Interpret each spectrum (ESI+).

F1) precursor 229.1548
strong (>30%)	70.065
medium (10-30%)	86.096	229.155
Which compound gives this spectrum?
Best ion formula, uncertain: C11H21N2O3+. Likely class: Carboxylic acids and derivatives. Estimated probability 0.69. tR 3.1 min.
Candidates for C11H20N2O3 [M+H]+, with the chance of each: Pro-ile, CCC(C)C(NC(=O)C1CCCN1)C(=O)O (43%); not listed (57%)

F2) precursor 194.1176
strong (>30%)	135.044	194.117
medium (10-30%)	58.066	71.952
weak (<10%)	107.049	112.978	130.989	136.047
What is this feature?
Ion C11H16NO2+, likely [M]+ of C11H16NO2; structure open. Estimated probability 0.81. tR 3.2 min.
Candidates for C11H16NO2 [M]+, with the chance of each: (4-carboxyphenyl)methyl-trimethylazanium, C[N+](C)(C)Cc1ccc(C(=O)O)cc1 (48%); (3-carboxyphenyl)methyl-trimethylazanium, C[N+](C)(C)Cc1cccc(C(=O)O)c1 (3%); not listed (49%)

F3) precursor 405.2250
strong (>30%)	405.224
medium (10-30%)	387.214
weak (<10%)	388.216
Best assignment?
Ion C21H34NaO6+, likely [M+Na]+ of C21H34O6; structure open. Estimated probability 0.98. tR 2.9 min.
Candidates for C21H34O6 [M+Na]+, with the chance of each: Sarcostin, CC(O)C1(O)CCC2(O)C3(O)CC=C4CC(O)CCC4(C)C3CC(O)C12C (16%); CC(O)C1(O)CCC2(O)C3CC=C4CC(O)CCC4(C)C3C(O)C2(O)C1C (3%); not listed (81%)

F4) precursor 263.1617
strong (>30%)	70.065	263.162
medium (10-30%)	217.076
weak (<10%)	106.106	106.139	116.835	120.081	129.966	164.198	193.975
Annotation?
By mass alone: 70.065 C4H8N+. Often a marker: 70.065 (proline immonium); isomers are possible. tR 3.0 min.

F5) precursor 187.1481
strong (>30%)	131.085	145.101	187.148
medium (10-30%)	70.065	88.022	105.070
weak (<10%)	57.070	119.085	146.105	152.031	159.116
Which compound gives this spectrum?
Neutral losses: C3H6 to 145.101, C4H8 to 131.085. By mass alone: 159.116 C12H15+, 145.101 C11H13+, 131.085 C10H11+, 105.070 C8H9+, 57.070 C4H9+. tR 3.0 min.

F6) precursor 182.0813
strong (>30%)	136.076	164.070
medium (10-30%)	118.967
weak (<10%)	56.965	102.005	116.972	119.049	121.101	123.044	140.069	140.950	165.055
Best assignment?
Ion C9H12NO3+, likely [M+H]+ of C9H11NO3; structure open. Estimated probability 0.87. tR 3.1 min.
Candidates for C9H11NO3 [M+H]+, with the chance of each: Tyrosine, NC(Cc1ccc(O)cc1)C(=O)O (13%); not listed (87%)

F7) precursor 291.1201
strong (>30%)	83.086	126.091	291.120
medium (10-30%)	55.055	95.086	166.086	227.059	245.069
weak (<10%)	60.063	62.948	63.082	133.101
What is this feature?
Best ion formula, uncertain: C14H20NaO5+. This scan alone may not settle the call. tR 3.2 min.

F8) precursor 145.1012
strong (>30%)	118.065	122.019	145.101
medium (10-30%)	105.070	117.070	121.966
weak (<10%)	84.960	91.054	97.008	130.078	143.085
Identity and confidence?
Ion formula C11H13+; adduct and structure open. May be an in-source fragment. Some main peaks are unassigned, so the spectrum may be mixed. tR 3.0 min.

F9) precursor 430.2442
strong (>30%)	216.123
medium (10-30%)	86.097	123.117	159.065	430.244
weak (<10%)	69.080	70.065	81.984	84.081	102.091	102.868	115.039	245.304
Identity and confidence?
Best ion formula, uncertain: C21H36NO8+. Estimated probability 0.58. tR 3.1 min.
Candidates for C21H35NO8 [M+H]+, with the chance of each: CC1(C)CC(OC(=O)CCCC(=O)O)CC(C)(C)N1CCOC(=O)CCCC(=O)O (in silico) (14%); not listed (86%)

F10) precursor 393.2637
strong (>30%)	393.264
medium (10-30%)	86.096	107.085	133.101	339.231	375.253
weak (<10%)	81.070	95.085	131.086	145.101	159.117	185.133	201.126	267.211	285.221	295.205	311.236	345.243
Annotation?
Neutral losses: H2O to 375.253. By mass alone: 159.117 C12H15+, 145.101 C11H13+, 133.101 C10H13+, 107.085 C8H11+, 86.096 C5H12N+. Often a marker: 86.096 (leucine or isoleucine immonium); isomers are possible. tR 3.1 min.

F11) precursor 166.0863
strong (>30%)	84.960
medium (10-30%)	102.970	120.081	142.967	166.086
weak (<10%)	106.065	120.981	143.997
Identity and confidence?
Ion formula C9H12NO2+; adduct and structure open. Some main peaks are unassigned, so the spectrum may be mixed. tR 3.0 min.

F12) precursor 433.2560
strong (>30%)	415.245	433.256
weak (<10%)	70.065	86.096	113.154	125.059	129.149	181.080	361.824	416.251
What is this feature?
Neutral losses: H2O to 415.245. By mass alone: 86.096 C5H12N+, 70.065 C4H8N+. Often a marker: 86.096 (leucine or isoleucine immonium); isomers are possible. tR 3.1 min.

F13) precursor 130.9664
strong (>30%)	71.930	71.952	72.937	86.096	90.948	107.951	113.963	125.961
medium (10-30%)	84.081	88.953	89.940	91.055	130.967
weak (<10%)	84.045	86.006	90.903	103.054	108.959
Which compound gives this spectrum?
Likely inorganic or metal-containing ion. Estimated probability 0.80. tR 3.1 min.

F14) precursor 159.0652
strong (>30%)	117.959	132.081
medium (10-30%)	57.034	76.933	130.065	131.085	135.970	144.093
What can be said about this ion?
Best ion formula, uncertain: C7H11O4+. This scan alone may not settle the call. tR 3.0 min.

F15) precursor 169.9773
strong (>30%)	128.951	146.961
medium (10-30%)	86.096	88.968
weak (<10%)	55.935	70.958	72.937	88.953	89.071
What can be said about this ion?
Likely inorganic or metal-containing ion. Estimated probability 0.80. tR 3.0 min.

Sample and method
Source: Rattus
Acquired on: Q Exactive
Preparation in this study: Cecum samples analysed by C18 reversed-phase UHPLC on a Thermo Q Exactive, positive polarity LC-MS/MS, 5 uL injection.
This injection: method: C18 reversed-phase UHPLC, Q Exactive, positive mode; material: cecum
Title: SEED - Rat Cecum
